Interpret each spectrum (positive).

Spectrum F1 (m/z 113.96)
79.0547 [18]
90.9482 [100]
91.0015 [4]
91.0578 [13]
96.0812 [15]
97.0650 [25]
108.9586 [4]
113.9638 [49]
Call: No confident match or formula. RT = 5.4 min

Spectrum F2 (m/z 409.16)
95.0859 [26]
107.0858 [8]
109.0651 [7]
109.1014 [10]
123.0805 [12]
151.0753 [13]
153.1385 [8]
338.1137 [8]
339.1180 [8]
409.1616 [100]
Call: By mass alone: 153.1385 C9H17N2+, 109.1014 C8H13+, 109.0651 C7H9O+, 107.0858 C8H11+, 95.0859 C7H11+. RT = 5.4 min

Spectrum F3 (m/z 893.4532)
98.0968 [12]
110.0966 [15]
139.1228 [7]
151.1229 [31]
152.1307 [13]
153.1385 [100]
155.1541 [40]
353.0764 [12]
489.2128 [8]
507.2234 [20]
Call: By mass alone: 155.1541 C9H19N2+, 153.1385 C9H17N2+, 151.1229 C9H15N2+, 139.1228 C8H15N2+, 110.0966 C7H12N+, 98.0968 C6H12N+. RT = 5.6 min

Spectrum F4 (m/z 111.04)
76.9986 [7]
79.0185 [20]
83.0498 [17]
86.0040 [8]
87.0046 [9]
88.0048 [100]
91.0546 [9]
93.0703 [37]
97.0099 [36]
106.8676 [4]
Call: No annotation. RT = 5.6 min

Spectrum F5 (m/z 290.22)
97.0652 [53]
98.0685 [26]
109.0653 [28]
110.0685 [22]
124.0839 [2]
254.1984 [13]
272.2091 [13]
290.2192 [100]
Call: Tentative composition C19H29O2+. What was isolated is the M+1 isotope of that ion. Estimated probability 0.61. RT = 5.6 min

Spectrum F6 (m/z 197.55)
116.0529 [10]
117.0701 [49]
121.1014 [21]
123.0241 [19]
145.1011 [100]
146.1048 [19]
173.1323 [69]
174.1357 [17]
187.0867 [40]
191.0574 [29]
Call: No confident match or formula. RT = 5.3 min

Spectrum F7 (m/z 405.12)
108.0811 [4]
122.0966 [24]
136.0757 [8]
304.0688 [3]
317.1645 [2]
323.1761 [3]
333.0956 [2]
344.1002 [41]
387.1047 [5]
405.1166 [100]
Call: By mass alone: 122.0966 C8H12N+, 108.0811 C7H10N+. RT = 5.3 min

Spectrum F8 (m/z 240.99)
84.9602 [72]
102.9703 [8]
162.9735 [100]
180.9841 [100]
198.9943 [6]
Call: Likely inorganic or metal-containing ion. Estimated probability 0.80. RT = 5.6 min

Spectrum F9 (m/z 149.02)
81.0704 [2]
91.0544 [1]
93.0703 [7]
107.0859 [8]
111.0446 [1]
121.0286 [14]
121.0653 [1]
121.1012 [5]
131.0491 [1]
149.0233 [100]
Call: Unassigned. RT = 5.5 min

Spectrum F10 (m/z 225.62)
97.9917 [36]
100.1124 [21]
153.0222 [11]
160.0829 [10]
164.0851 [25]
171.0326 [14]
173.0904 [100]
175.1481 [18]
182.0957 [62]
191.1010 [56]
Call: No annotation. RT = 5.3 min

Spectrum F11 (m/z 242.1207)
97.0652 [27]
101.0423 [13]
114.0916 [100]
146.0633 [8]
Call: By mass alone: 97.0652 C6H9O+. RT = 5.4 min

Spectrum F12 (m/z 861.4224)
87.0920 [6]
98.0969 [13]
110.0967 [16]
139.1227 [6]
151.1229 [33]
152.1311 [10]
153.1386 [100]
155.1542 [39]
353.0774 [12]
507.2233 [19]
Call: By mass alone: 155.1542 C9H19N2+, 153.1386 C9H17N2+, 151.1229 C9H15N2+, 139.1227 C8H15N2+, 110.0967 C7H12N+, 98.0969 C6H12N+, 87.0920 C4H11N2+. RT = 5.6 min

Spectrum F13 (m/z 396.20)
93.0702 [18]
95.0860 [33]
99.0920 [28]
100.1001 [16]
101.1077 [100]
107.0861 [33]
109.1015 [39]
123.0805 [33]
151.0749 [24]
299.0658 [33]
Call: By mass alone: 109.1015 C8H13+, 107.0861 C8H11+, 101.1077 C5H13N2+, 99.0920 C5H11N2+, 95.0860 C7H11+, 93.0702 C7H9+. RT = 5.5 min

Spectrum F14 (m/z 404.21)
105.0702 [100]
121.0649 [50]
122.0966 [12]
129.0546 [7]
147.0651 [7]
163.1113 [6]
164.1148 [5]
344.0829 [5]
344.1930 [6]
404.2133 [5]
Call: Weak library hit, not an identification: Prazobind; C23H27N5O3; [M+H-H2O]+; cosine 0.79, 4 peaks. By mass alone: 122.0966 C8H12N+, 105.0702 C8H9+. RT = 5.4 min

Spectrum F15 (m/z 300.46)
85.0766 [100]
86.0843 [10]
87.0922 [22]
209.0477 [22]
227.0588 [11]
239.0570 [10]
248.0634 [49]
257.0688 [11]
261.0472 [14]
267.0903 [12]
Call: By mass alone: 87.0922 C4H11N2+, 85.0766 C4H9N2+. RT = 5.6 min

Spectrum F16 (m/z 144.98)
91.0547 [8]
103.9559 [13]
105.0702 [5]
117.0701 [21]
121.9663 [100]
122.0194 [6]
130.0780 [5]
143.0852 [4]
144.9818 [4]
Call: Likely inorganic or metal-containing ion. Estimated probability 0.80. RT = 5.6 min

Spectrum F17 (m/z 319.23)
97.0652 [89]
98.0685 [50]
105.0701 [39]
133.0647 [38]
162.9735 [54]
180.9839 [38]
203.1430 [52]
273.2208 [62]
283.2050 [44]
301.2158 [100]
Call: By mass alone: 105.0701 C8H9+, 97.0652 C6H9O+. RT = 5.5 min

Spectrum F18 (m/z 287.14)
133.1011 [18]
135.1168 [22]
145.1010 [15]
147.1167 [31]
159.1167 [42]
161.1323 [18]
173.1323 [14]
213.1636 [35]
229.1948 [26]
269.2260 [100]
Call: By mass alone: 173.1323 C13H17+, 161.1323 C12H17+, 159.1167 C12H15+, 147.1167 C11H15+, 145.1010 C11H13+, 135.1168 C10H15+, 133.1011 C10H13+. RT = 5.5 min

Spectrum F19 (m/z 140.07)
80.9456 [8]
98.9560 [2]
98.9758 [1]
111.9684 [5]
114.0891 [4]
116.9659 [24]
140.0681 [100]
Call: Likely inorganic or metal-containing ion. Estimated probability 0.80. RT = 5.5 min

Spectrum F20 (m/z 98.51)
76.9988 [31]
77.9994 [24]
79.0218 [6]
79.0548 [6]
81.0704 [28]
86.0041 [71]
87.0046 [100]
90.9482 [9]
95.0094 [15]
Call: Not annotated. RT = 5.4 min

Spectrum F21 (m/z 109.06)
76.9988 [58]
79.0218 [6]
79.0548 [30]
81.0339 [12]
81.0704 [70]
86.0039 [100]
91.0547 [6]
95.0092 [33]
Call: No confident match or formula. RT = 5.3 min

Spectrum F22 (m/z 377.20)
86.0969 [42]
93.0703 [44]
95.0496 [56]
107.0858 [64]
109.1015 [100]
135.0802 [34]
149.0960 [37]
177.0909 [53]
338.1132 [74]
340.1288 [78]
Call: By mass alone: 109.1015 C8H13+, 107.0858 C8H11+, 95.0496 C6H7O+, 93.0703 C7H9+, 86.0969 C5H12N+. Commonly read as 86.0969 (leucine or isoleucine immonium), though other structures fit. RT = 5.4 min

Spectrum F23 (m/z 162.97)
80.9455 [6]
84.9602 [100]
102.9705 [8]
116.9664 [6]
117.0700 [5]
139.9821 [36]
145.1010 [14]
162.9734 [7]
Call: Likely inorganic or metal-containing ion. Estimated probability 0.80. RT = 5.5 min

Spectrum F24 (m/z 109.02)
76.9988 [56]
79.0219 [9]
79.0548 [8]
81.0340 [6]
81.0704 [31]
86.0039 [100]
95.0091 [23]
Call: No annotation. RT = 5.5 min

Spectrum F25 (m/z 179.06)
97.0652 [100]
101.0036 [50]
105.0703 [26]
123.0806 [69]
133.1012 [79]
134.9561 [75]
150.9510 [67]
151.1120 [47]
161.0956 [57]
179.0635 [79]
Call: By mass alone: 105.0703 C8H9+, 97.0652 C6H9O+. RT = 5.3 min

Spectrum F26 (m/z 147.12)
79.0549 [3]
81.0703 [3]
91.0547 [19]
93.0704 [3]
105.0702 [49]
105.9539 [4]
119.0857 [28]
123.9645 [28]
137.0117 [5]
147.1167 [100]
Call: No annotation. RT = 5.5 min

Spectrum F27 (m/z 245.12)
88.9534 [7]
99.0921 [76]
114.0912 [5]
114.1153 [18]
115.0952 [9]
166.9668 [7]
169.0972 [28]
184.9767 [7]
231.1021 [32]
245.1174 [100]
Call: Unknown. RT = 5.4 min

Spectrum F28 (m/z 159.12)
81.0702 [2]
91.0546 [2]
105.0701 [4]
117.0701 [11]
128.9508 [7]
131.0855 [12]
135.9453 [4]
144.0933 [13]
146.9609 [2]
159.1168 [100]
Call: Unassigned. RT = 5.5 min

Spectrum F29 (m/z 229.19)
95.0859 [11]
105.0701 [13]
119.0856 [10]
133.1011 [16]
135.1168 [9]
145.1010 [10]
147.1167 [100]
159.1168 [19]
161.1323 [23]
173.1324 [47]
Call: By mass alone: 95.0859 C7H11+. RT = 5.5 min

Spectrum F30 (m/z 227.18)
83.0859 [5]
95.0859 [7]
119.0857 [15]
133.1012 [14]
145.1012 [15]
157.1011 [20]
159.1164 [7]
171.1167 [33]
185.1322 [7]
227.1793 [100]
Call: By mass alone: 171.1167 C13H15+, 159.1164 C12H15+, 157.1011 C12H13+, 145.1012 C11H13+, 133.1012 C10H13+, 119.0857 C9H11+, 95.0859 C7H11+, 83.0859 C6H11+. RT = 5.5 min

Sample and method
Mass spectrometer: Q Exactive
Study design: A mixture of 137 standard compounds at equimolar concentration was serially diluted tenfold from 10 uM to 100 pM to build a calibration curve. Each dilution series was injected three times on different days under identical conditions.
This injection: material: mixture of 137 standard compounds; method: Q Exactive; run type: standard; dose: 10 uM
Study: 137 Standarts QE No Background
MassIVE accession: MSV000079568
